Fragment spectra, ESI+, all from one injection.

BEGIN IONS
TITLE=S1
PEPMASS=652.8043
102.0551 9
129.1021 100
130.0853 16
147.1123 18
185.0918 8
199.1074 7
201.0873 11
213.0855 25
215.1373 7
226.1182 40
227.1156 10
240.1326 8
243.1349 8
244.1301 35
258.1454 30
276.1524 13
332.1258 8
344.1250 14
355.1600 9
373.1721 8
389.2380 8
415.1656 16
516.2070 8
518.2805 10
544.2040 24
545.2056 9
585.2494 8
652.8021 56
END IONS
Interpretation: Small ions: 147.1123 C6H15N2O2+, 102.0551 C4H8NO2+. Eluted at 3.3 min.

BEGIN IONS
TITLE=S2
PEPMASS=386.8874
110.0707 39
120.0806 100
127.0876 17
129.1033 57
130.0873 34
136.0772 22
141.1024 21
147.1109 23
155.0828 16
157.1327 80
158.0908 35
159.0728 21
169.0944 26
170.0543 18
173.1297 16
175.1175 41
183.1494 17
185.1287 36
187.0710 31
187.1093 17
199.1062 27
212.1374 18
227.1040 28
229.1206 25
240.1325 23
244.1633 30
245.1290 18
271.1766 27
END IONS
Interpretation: Small ions: 130.0873 C6H12NO2+, 127.0876 C6H11N2O+, 120.0806 C8H10N+. Commonly read as 120.0806 (phenylalanine immonium), though other structures fit. Eluted at 3.3 min.

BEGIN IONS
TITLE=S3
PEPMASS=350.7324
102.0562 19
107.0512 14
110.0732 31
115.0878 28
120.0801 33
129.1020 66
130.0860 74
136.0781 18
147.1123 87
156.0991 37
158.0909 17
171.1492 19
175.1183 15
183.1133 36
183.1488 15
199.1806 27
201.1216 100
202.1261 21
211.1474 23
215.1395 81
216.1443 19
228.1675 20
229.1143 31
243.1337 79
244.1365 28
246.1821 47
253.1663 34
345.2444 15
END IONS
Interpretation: Small ions: 147.1123 C6H15N2O2+, 115.0878 C5H11N2O+, 102.0562 C4H8NO2+. Eluted at 3.3 min.

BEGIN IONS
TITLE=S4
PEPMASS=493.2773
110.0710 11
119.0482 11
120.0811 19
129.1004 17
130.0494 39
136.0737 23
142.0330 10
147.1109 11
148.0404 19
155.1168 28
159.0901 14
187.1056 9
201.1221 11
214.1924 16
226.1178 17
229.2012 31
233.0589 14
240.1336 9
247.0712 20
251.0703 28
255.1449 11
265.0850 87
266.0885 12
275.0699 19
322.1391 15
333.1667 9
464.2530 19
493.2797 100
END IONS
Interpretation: C28H37N4O4+; most likely C28H36N4O4 as [M+H]+. No structure assigned. A better scan would help confirm this. Eluted at 3.4 min.
Candidates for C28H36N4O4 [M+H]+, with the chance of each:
- O=C1C2c3cc(ccc3OC2c2ccc(O)cc2)C2CC(O)=NCCCN1CCCCNCCCN2 (0.28)
- O=C1CC2NCCCNCCCCN(CCCN1)C(=O)C=Cc1ccc(O)c(c1)Oc1ccc2cc1 (0.10)
- O=C1CC2NCCCNCCCCN(CCCN1)C(=O)C1c3c(cccc32)OC1c1ccc(O)cc1 (0.09)
- O=C1CC2NCCCCNCCCN(CCCN1)C(=O)C1c3cc2ccc3OC1c1ccc(O)cc1 (0.05)
- not listed (0.48)
Fragment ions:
- 110.0710 = C5H8N3+
- 119.0482 = C8H7O+
- 120.0811 = C8H10N+
- 130.0494 = C5H8NO3+
- 148.0404 = C8H6NO2+
- 155.1168 = C8H15N2O+
- 201.1221 = C9H17N2O3+
- 214.1924 = C11H24N3O+
- 226.1178 = C10H16N3O3+
- 229.2012 = C11H25N4O+
- 233.0589 = C16H9O2+
- 240.1336 = C11H18N3O3+
- 247.0712 = C12H11N2O4+
- 251.0703 = C16H11O3+
- 255.1449 = C11H19N4O3+
- 265.0850 = C17H13O3+
- 275.0699 = C18H11O3+
- 464.2530 = C27H34N3O4+ (CH3N lost)
- 493.2797 = precursor

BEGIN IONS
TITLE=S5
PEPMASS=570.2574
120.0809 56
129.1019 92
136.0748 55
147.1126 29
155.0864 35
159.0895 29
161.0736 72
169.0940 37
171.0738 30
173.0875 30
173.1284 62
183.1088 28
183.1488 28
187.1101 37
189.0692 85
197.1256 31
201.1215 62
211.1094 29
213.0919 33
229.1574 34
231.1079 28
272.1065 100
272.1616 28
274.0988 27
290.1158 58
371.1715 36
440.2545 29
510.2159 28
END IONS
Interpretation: Small ions: 155.0864 C12H11+, 120.0809 C8H10N+. Commonly read as 120.0809 (phenylalanine immonium), though other structures fit. Eluted at 3.4 min.

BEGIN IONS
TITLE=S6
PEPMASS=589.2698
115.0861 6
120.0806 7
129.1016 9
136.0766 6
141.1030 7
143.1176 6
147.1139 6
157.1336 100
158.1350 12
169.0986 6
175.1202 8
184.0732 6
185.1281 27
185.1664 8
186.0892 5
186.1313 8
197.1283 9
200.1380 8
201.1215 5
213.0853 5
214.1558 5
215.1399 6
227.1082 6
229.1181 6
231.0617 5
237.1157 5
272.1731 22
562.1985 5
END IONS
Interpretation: Small ions: 136.0766 C8H10NO+, 120.0806 C8H10N+, 115.0861 C5H11N2O+. Eluted at 3.4 min.

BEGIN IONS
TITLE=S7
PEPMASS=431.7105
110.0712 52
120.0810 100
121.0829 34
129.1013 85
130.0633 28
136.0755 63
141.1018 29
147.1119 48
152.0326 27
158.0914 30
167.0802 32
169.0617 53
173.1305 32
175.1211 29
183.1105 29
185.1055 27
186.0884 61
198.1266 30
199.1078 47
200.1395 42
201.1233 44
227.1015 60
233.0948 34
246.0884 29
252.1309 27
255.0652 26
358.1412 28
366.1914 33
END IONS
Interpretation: Small ions: 147.1119 C6H15N2O2+, 120.0810 C8H10N+. Commonly read as 120.0810 (phenylalanine immonium), though other structures fit. Eluted at 3.5 min.

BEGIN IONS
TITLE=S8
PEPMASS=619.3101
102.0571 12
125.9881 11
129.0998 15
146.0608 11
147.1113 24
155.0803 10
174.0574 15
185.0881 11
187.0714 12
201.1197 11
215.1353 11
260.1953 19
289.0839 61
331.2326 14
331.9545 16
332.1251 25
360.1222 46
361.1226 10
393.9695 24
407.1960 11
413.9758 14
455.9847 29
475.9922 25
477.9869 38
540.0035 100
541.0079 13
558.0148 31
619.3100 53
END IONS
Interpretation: C26H47N6O9S+; most likely C26H46N6O9S as [M+H]+. No structure assigned. Class: Polypeptides. Eluted at 3.5 min.
Fragment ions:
- 146.0608 = C9H8NO+
- 174.0574 = C7H12NO2S+
- 360.1222 = C14H22N3O6S+
- 619.3100 = precursor

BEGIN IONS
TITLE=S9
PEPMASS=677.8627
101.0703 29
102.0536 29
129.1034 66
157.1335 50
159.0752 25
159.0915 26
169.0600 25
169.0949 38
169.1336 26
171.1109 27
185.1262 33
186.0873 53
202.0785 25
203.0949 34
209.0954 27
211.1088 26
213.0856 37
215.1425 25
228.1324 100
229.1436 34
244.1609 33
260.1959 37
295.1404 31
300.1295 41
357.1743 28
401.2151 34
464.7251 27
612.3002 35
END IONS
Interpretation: Small ions: 101.0703 C4H9N2O+. Eluted at 3.5 min.

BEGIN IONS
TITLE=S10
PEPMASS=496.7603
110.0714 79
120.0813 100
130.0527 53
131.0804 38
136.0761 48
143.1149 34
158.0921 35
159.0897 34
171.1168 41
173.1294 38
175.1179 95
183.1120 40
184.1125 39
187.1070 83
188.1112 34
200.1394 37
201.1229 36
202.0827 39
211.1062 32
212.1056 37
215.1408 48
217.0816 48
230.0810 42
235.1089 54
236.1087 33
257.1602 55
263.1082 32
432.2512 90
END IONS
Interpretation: Small ions: 171.1168 C13H15+, 131.0804 C5H11N2O2+, 120.0813 C8H10N+. Commonly read as 120.0813 (phenylalanine immonium), though other structures fit. Eluted at 3.5 min.

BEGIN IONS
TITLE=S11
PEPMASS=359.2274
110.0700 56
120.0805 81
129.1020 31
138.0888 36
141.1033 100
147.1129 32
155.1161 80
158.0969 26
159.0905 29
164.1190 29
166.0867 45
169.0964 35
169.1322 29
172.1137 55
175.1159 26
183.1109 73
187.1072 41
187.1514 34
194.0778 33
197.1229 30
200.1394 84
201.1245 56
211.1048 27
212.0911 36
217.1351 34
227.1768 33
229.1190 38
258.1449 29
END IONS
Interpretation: Small ions: 158.0969 C11H12N+, 141.1033 C7H13N2O+, 120.0805 C8H10N+. Commonly read as 120.0805 (phenylalanine immonium), though other structures fit. Eluted at 3.5 min.

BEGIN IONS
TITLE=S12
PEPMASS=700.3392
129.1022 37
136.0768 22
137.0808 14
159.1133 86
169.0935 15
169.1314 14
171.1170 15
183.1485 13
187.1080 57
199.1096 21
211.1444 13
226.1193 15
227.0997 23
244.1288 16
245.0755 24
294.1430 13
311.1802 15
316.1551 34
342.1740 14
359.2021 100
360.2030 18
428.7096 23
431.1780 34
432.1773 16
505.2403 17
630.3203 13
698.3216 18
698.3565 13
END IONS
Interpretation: Small ions: 171.1170 C13H15+, 136.0768 C8H10NO+. Commonly read as 136.0768 (tyrosine immonium), though other structures fit. Eluted at 3.6 min.

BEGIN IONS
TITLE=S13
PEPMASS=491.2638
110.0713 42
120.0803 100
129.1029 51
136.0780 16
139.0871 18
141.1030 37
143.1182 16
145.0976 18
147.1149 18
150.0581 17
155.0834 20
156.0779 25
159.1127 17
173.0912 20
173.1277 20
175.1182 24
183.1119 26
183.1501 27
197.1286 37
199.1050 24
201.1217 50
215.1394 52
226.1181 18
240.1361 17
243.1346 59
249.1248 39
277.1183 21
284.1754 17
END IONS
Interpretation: Small ions: 141.1030 C7H13N2O+. Eluted at 3.6 min.

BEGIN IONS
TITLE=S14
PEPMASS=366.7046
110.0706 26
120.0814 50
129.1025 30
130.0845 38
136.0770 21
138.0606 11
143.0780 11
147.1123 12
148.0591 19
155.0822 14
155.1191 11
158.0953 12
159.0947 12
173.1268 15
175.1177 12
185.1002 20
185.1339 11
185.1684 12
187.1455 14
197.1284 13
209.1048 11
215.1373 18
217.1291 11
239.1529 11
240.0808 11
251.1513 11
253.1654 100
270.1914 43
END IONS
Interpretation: Small ions: 155.1191 C8H15N2O+, 147.1123 C6H15N2O2+, 136.0770 C8H10NO+, 120.0814 C8H10N+. Commonly read as 136.0770 (tyrosine immonium), 120.0814 (phenylalanine immonium), though other structures fit. Eluted at 3.6 min.

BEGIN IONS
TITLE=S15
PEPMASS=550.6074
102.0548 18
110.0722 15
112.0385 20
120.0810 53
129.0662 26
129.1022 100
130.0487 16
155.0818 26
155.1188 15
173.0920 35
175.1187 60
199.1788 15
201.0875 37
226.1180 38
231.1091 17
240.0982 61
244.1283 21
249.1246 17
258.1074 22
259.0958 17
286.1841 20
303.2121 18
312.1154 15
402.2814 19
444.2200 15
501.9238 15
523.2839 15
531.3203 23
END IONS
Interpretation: Small ions: 155.1188 C8H15N2O+, 120.0810 C8H10N+, 102.0548 C4H8NO2+. Commonly read as 120.0810 (phenylalanine immonium), though other structures fit. Eluted at 3.6 min.

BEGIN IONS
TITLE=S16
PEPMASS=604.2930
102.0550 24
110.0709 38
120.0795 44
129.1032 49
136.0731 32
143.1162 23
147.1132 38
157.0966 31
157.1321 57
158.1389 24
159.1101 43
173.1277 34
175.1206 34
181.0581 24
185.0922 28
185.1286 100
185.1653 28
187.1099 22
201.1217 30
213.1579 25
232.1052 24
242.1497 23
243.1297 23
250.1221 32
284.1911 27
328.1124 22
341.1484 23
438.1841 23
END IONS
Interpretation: Small ions: 158.1389 C6H16N5+, 102.0550 C4H8NO2+. Eluted at 3.6 min.

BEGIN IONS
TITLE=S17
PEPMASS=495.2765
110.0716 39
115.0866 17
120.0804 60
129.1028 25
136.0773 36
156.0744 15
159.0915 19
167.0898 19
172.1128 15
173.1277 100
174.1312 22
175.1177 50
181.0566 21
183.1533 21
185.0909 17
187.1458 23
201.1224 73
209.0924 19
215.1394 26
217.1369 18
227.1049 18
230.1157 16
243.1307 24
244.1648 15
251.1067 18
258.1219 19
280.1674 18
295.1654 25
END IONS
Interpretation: Small ions: 172.1128 C12H14N+, 115.0866 C5H11N2O+. Eluted at 3.7 min.

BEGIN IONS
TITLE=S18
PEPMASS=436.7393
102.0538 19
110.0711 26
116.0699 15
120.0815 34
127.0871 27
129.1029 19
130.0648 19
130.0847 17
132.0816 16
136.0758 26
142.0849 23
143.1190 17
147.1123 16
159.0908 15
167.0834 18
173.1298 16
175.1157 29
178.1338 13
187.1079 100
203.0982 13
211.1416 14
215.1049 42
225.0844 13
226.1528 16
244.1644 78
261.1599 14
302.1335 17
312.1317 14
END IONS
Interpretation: Small ions: 147.1123 C6H15N2O2+, 143.1190 C7H15N2O+, 132.0816 C9H10N+, 130.0648 C9H8N+, 120.0815 C8H10N+, 116.0699 C5H10NO2+, 102.0538 C4H8NO2+. Commonly read as 130.0648 (indole methylene), 120.0815 (phenylalanine immonium), though other structures fit. Eluted at 3.7 min.

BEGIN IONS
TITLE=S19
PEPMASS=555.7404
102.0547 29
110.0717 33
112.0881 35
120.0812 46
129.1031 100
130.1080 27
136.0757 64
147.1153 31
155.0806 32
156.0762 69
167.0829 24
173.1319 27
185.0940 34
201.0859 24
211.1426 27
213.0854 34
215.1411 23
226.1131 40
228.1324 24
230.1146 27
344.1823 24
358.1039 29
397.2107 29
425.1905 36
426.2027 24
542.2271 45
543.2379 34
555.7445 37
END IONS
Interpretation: Small ions: 120.0812 C8H10N+, 102.0547 C4H8NO2+. Commonly read as 120.0812 (phenylalanine immonium), though other structures fit. Eluted at 3.7 min.

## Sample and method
Acquired on: maXis
Preparation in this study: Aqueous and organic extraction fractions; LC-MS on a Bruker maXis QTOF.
Run details: run type: pooled QC
Project: Mouse dataset
Tags: Mouse
